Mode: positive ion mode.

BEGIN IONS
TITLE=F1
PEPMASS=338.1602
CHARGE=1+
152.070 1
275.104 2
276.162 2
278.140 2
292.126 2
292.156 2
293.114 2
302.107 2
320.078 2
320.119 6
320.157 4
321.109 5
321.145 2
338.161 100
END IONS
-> Small ions: 152.070 C8H10NO2+. It comes off at 86 s.

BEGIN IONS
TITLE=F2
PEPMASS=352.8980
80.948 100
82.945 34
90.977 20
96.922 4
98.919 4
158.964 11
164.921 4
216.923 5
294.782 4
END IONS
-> Reads as inorganic or metal-containing ion. It comes off at 37 s.

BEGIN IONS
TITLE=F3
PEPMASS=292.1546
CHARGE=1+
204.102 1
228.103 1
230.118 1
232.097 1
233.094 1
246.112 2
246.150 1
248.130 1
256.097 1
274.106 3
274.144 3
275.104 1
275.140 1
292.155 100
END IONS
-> The ion is C16H22NO4+. It comes off at 71 s.
Peaks:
204.102 C12H14NO2+ (C4H8O2 lost)
228.103 C14H14NO2+ (C2H8O2 lost)
230.118 C14H16NO2+ (C2H6O2 lost)
232.097 C13H14NO3+ (C3H8O lost)
246.112 C14H16NO3+ (C2H6O lost)
274.144 C16H20NO3+ (H2O lost)
292.155 C16H22NO4+ precursor

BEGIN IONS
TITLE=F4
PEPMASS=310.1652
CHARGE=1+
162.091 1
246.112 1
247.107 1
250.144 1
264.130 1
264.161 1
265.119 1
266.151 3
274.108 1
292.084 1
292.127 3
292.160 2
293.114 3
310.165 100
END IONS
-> The ion is C16H24NO5+. This ion alone may not settle the call. It comes off at 71 s.

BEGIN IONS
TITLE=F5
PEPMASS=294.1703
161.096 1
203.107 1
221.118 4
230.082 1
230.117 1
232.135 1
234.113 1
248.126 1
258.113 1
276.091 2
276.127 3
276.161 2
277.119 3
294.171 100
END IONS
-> Ion formula probably C16H24NO4+. It comes off at 68 s.

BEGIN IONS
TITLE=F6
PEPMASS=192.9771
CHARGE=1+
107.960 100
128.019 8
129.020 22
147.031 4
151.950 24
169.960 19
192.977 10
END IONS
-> Reads as calcium adduct ion (CaC3H4N3O3Na+). It comes off at 35 s.

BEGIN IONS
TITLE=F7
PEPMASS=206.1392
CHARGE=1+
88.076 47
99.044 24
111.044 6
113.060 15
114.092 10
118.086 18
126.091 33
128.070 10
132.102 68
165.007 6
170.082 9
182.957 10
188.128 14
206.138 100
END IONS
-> Likely formula C9H19NO4 ([M+H]+, ion C9H20NO4+). It comes off at 48 s.
Peaks:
88.076 C4H10NO+
99.044 C5H7O2+
111.044 C6H7O2+ (C3H13NO2 lost)
113.060 C6H9O2+ (C3H11NO2 lost)
114.092 C6H12NO+ (C3H8O3 lost)
118.086 C5H12NO2+ (C4H8O2 lost)
126.091 C7H12NO+ (C2H8O3 lost)
128.070 C6H10NO2+ (C3H10O2 lost)
132.102 C6H14NO2+ (C3H6O2 lost)
188.128 C9H18NO3+ (H2O lost)
206.138 C9H20NO4+ precursor

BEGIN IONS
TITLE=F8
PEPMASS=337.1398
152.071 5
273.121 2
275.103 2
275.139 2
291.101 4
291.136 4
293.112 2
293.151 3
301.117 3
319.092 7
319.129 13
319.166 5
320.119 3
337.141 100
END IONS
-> Ion formula probably C16H21N2O6+. It comes off at 69 s.

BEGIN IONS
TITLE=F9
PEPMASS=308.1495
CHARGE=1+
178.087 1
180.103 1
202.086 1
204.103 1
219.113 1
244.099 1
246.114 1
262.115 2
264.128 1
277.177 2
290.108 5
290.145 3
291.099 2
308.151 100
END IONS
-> Ion formula probably C16H22NO5+. It comes off at 65 s.

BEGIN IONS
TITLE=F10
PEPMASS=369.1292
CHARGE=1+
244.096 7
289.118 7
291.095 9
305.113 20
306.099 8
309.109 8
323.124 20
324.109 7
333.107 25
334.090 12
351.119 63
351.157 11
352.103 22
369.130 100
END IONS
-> Precursor loses NH3 to 352.103, H2O to 351.119, 2 H2O to 333.107, CH2O2 + H2O to 305.113. It comes off at 69 s.

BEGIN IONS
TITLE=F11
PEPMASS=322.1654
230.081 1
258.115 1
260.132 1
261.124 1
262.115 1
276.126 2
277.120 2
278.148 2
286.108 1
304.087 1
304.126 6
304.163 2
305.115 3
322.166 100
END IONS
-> Ion formula probably C17H24NO5+. The call may need more than this one scan. It comes off at 64 s.

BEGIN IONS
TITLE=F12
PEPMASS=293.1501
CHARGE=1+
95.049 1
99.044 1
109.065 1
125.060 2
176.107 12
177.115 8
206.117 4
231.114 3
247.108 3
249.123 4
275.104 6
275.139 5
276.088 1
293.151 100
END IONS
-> Precursor loses H2O to 275.139, C2H6O to 247.108. Small ions: 125.060 C7H9O2+, 109.065 C7H9O+, 99.044 C5H7O2+, 95.049 C6H7O+. It comes off at 62 s.

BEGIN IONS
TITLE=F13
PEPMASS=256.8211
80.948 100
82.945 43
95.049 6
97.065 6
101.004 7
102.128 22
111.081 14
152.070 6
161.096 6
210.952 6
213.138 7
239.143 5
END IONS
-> No annotation. It comes off at 39 s.

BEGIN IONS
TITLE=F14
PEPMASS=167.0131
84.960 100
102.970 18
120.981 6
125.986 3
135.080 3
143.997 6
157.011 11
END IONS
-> Reads as inorganic or metal-containing ion. It comes off at 46 s.

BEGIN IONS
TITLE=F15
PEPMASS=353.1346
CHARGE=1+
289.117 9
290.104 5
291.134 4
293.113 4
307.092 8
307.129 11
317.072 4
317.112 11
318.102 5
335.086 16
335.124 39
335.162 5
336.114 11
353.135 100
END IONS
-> Ion formula probably C16H21N2O7+. It comes off at 81 s.
Peaks:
291.134 C15H19N2O4+ (CH2O3 lost)
293.113 C14H17N2O5+ (C2H4O2 lost)
307.092 C14H15N2O6+ (C2H6O lost)
307.129 C15H19N2O5+ (CH2O2 lost)
317.112 C16H17N2O5+ (2 H2O lost)
335.124 C16H19N2O6+ (H2O lost)
353.135 C16H21N2O7+ precursor

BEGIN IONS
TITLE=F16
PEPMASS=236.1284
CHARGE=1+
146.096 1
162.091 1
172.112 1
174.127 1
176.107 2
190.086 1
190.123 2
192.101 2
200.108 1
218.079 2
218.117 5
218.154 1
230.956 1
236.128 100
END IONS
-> Likely formula C13H17NO3 ([M+H]+, ion C13H18NO3+). It comes off at 66 s.
Candidates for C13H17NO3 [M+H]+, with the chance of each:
Virosine B, O=C1C=C2CC3C(O)CC2(O1)C1CCCCN31 (0.16)
O=C1C=C2CC(O)C3CC2(O1)C1CCCCN31 (0.04)
O=C1C=C2C(O)CC3CC2(O1)C1CCCCN31 (0.03)
not listed (0.77)
Peaks:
146.096 C10H12N+ (C3H6O3 lost)
162.091 C10H12NO+ (C3H6O2 lost)
172.112 C12H14N+ (CH2O2 + H2O lost)
174.127 C12H16N+ (CH2O3 lost)
176.107 C11H14NO+ (C2H4O2 lost)
190.086 C11H12NO2+ (C2H6O lost)
190.123 C12H16NO+ (CH2O2 lost)
192.101 C11H14NO2+ (C2H4O lost)
200.108 C13H14NO+ (2 H2O lost)
218.117 C13H16NO2+ (H2O lost)
236.128 C13H18NO3+ precursor

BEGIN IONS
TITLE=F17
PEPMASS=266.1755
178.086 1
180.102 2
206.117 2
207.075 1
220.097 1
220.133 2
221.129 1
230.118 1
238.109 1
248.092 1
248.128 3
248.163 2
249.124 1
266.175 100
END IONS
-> The ion is C15H24NO3+. It comes off at 83 s.

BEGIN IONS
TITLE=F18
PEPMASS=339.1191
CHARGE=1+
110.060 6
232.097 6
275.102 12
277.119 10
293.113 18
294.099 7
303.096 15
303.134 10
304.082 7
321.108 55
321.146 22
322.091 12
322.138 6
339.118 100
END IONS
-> Likely formula C15H18N2O7 ([M+H]+, ion C15H19N2O7+). It comes off at 81 s.
Peaks:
110.060 C6H8NO+
232.097 C13H14NO3+
275.102 C14H15N2O4+ (CH2O2 + H2O lost)
277.119 C14H17N2O4+ (CH2O3 lost)
293.113 C14H17N2O5+ (CH2O2 lost)
304.082 C15H14NO6+ (H2O + NH3 lost)
321.108 C15H17N2O6+ (H2O lost)
339.118 C15H19N2O7+ precursor

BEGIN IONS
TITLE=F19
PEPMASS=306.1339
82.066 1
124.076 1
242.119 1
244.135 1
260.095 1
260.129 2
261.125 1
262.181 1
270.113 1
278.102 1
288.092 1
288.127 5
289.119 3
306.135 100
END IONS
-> Ion formula probably C16H20NO5+. It comes off at 67 s.
Peaks:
82.066 C5H8N+
124.076 C7H10NO+
260.129 C15H18NO3+ (CH2O2 lost)
270.113 C16H16NO3+ (2 H2O lost)
278.102 C14H16NO5+ (C2H4 lost)
306.135 C16H20NO5+ precursor

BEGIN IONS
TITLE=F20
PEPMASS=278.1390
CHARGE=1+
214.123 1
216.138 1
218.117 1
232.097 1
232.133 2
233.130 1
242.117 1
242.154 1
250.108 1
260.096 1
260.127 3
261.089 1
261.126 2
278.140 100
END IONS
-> Likely formula C15H19NO4 ([M+H]+, ion C15H20NO4+). It comes off at 71 s.
Peaks:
214.123 C14H16NO+ (CH2O2 + H2O lost)
216.138 C14H18NO+ (CH2O3 lost)
218.117 C13H16NO2+ (C2H4O2 lost)
232.097 C13H14NO3+ (C2H6O lost)
232.133 C14H18NO2+ (CH2O2 lost)
242.117 C15H16NO2+ (2 H2O lost)
250.108 C13H16NO4+ (C2H4 lost)
278.140 C15H20NO4+ precursor

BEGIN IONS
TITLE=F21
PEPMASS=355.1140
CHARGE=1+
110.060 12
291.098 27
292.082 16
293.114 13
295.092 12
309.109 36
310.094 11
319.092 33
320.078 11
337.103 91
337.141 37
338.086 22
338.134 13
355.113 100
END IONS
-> Likely formula C15H18N2O8 ([M+H]+, ion C15H19N2O8+). It comes off at 61 s.
Peaks:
110.060 C6H8NO+
291.098 C14H15N2O5+ (CH2O2 + H2O lost)
292.082 C14H14NO6+ (CH5NO2 lost)
293.114 C14H17N2O5+ (CH2O3 lost)
295.092 C13H15N2O6+ (C2H4O2 lost)
309.109 C14H17N2O6+ (CH2O2 lost)
319.092 C15H15N2O6+ (2 H2O lost)
337.103 C15H17N2O7+ (H2O lost)
355.113 C15H19N2O8+ precursor

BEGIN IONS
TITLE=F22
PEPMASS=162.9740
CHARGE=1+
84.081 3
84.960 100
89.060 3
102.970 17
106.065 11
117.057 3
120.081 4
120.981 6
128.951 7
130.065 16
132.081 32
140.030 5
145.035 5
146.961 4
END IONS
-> Not annotated. It comes off at 51 s.

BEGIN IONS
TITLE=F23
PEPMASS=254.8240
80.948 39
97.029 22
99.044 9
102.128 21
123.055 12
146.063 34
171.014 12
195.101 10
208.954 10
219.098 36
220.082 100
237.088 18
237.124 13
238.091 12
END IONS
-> Reads as salt cluster ion (Cl4Na5+). It comes off at 39 s.

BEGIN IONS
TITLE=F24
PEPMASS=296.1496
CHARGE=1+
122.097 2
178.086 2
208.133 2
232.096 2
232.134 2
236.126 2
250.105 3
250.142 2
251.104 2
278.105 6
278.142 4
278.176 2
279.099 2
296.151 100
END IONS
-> The ion is C15H22NO5+. This ion alone may not settle the call. It comes off at 85 s.

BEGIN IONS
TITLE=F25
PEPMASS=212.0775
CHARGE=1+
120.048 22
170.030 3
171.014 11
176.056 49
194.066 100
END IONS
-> Ion formula probably C6H14NO7+. This ion alone may not settle the call. It comes off at 55 s.
Peaks:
176.056 C6H10NO5+ (2 H2O lost)
194.066 C6H12NO6+ (H2O lost)

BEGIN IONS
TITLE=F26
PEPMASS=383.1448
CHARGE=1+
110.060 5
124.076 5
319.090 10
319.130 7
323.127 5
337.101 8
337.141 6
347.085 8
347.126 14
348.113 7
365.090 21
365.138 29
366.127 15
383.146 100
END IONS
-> Small ions: 124.076 C7H10NO+, 110.060 C6H8NO+. It comes off at 74 s.

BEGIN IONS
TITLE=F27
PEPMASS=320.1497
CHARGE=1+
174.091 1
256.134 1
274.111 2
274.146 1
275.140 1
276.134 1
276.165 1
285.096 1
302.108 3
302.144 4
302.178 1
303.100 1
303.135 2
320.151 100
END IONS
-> Ion formula probably C17H22NO5+. The call may need more than this one scan. It comes off at 84 s.

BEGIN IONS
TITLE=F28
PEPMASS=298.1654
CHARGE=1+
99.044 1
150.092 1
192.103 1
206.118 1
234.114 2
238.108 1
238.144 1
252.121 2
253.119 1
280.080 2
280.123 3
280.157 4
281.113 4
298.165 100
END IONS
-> Ion formula probably C15H24NO5+. This ion alone may not settle the call. It comes off at 64 s.

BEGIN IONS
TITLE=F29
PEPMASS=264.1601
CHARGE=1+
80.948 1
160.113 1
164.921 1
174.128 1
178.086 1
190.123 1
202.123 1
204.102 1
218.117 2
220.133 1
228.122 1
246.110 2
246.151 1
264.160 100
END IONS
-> Ion formula probably C15H22NO3+. The call may need more than this one scan. It comes off at 42 s.
Peaks:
160.113 C11H14N+
174.128 C12H16N+ (C3H6O3 lost)
178.086 C10H12NO2+ (C5H10O lost)
190.123 C12H16NO+ (C3H6O2 lost)
202.123 C13H16NO+ (C2H6O2 lost)
204.102 C12H14NO2+ (C3H8O lost)
218.117 C13H16NO2+ (C2H6O lost)
220.133 C13H18NO2+ (C2H4O lost)
264.160 C15H22NO3+ precursor

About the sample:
Source given for the study: environmental samples
Mass spectrometer: Q Exactive
Preparation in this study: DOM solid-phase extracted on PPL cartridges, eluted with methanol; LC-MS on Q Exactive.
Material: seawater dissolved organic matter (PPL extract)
Setting: water depth 900 m
Extract: PPL solid-phase extraction, methanol
Data set: DOM - Patagonia Fjord
Tags: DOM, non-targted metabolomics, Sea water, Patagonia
